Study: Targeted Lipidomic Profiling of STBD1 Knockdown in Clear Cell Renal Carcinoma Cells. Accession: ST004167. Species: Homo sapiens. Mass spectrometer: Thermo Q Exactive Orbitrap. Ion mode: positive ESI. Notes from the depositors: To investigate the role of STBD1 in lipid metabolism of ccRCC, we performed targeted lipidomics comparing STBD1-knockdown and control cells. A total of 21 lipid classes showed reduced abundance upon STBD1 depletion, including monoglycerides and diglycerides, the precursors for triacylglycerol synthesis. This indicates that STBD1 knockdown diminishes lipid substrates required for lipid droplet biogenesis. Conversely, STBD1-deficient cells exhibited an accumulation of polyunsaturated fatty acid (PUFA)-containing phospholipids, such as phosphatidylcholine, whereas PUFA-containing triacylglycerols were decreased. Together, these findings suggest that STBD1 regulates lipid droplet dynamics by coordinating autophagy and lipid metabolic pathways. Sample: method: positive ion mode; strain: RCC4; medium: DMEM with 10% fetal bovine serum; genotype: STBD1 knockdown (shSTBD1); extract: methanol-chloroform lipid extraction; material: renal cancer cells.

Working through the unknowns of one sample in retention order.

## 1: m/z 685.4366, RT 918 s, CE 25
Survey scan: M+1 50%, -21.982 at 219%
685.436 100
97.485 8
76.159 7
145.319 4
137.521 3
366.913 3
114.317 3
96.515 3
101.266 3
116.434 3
The ion is C42H63NaO4P+. Another ion of the same compound would help confirm this.

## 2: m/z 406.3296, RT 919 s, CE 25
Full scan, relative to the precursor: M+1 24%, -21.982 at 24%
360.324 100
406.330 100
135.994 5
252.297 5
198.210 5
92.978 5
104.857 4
Tentative composition C23H45NNaO3+. A better scan would help confirm this.

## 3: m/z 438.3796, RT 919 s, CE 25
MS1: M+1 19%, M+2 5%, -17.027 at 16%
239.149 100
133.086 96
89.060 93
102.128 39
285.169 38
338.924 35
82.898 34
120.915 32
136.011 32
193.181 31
Tentative composition C23H52NO6+. (p = 0.50)

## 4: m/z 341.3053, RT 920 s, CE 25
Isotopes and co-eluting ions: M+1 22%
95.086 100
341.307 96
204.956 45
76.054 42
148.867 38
Tentative composition C21H41O3+.

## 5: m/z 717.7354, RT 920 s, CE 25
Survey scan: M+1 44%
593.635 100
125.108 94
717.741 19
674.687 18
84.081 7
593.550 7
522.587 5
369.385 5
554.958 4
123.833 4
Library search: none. No formula scored well. By mass alone: 125.108 C7H13N2+, 84.081 C5H10N+.

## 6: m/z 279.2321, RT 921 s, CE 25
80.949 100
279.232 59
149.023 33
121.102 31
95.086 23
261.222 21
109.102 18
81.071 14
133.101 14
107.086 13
Assigned ions: 261.222 C18H29O+, 133.101 C10H13+, 121.102 C9H13+, 109.102 C8H13+, 95.086 C7H11+, 81.071 C6H9+. The ion is C18H31O2+. (p = 1.00) The spectrum may be mixed.

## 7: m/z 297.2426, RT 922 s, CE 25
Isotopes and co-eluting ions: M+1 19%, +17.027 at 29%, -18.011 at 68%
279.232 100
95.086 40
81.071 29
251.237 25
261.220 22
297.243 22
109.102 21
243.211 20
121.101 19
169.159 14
Fragments: 109.102 C8H13+, 95.086 C7H11+, 81.071 C6H9+. The ion is C18H33O3+. (p = 1.00)

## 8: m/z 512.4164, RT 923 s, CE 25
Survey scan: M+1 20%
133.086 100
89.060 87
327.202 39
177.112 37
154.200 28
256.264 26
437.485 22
Tentative composition C26H58NO8+. A better scan would help confirm this. (p = 0.73)

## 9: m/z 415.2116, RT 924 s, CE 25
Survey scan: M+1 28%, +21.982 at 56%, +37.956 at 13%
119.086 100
Tentative composition C24H31O6+. (p = 0.88).
Ranked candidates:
- Schizandrin, COc1cc2c(c(OC)c1OC)-c1c(cc(OC)c(OC)c1OC)CC(C)(O)C(C)C2 as [M+H-H2O]+ 47%
- Dimethyldibenzylidene sorbitol, Cc1ccc(C2OC3COC(c4ccc(C)c(C)c4)OC3C(C(O)CO)O2)cc1C as [M+H]+ 5%
- none of these 48%

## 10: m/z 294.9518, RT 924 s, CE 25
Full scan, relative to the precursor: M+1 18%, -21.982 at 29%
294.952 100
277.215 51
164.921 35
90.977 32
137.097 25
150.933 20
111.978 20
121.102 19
Reads as inorganic or metal-containing ion. A better scan would help confirm this. (p = 0.78)

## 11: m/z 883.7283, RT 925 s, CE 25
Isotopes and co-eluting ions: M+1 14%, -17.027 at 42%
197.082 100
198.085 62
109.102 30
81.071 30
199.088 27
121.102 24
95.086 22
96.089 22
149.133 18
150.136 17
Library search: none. No formula scored well. By mass alone: 121.102 C9H13+, 109.102 C8H13+, 95.086 C7H11+.

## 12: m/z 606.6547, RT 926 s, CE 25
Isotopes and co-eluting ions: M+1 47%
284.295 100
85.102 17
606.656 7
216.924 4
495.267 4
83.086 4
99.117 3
Tentative composition C41H84NO+.

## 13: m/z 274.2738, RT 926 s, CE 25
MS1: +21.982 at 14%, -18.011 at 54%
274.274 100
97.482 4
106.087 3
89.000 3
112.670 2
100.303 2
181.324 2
Tentative composition C16H36NO2+. A better scan would help confirm this.

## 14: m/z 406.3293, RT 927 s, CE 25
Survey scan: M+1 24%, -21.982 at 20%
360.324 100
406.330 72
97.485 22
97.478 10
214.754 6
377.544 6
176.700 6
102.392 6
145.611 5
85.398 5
Tentative composition C23H45NNaO3+. A better scan would help confirm this.

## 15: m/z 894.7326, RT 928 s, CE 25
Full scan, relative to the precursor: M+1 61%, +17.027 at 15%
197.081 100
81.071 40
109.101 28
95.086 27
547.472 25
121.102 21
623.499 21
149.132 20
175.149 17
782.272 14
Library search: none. No formula scored well. By mass alone: 109.101 C8H13+, 95.086 C7H11+, 81.071 C6H9+.
